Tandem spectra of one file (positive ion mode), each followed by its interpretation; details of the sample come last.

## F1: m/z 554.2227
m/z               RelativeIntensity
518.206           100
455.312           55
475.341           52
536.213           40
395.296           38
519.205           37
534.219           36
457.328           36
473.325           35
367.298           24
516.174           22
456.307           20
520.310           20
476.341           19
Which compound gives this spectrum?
Mass differences fit H2O to 536.213, HF to 534.219. Formula: undetermined. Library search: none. RT = 286 s

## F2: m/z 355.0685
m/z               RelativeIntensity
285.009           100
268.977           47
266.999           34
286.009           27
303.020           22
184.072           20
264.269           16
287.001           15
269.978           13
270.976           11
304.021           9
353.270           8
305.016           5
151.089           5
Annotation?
Reads as siloxane background ion. RT = 428 s

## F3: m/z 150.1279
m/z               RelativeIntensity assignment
122.095           100               C8H12N+ loss of C2H4
150.127           83                C10H16N+ precursor
96.081            71                C6H10N+ loss of C4H6
107.072           67
125.107           37
108.081           28                C7H10N+ loss of C3H6
111.085           23
135.101           20
106.066           19
122.079           18
98.084            17
121.088           14
110.033           12
107.049           12
Annotation?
The ion is C10H16N+. A better scan would help confirm this. RT = 730 s

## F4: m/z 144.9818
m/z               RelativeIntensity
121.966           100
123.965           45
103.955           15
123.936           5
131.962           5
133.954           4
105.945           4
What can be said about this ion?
Reads as inorganic or metal-containing ion. RT = 647 s

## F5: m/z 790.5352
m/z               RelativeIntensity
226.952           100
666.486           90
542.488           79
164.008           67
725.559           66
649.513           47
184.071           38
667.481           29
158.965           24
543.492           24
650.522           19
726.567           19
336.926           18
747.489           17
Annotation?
Best ion formula, uncertain: C45H77NO8P+. RT = 733 s

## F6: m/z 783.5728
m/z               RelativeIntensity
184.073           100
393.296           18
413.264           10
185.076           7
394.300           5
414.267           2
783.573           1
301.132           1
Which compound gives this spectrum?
A weak lead: PC 36:4, C44H80NO8P, [M+H]+. What was isolated is the M+1 isotope of that ion. RT = 495 s

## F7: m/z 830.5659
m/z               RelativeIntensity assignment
184.073           100               C5H15NO4P+
647.508           67
146.981           55
830.560           33                C48H81NO8P+ precursor
771.500           32                C45H72O8P+ loss of C3H9N
648.493           26
216.920           21
645.480           19
625.527           14
772.491           14                C44H71NO8P+ loss of C4H10
207.993           14
828.181           12
828.557           12
226.948           11
Identity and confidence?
A weak lead: PC 40:8, C48H80NO8P, [M+H]+. RT = 507 s

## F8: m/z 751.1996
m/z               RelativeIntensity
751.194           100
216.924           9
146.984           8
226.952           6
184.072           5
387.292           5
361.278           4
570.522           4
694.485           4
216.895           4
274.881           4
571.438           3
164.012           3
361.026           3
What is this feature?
Formula: undetermined. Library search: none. RT = 523 s

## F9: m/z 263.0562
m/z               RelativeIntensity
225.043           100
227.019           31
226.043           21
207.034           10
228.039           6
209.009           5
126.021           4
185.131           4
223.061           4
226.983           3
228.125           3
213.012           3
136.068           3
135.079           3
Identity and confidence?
Reads as siloxane background ion. RT = 282 s

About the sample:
Source given for the study: animalia
MS platform: maXis
Preparation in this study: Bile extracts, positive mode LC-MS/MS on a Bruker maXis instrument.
Method: positive mode LC-MS/MS, maXis
Material: bile
Dataset: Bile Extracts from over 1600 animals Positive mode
Tags: Bile Acids, Animals, Bile Salts
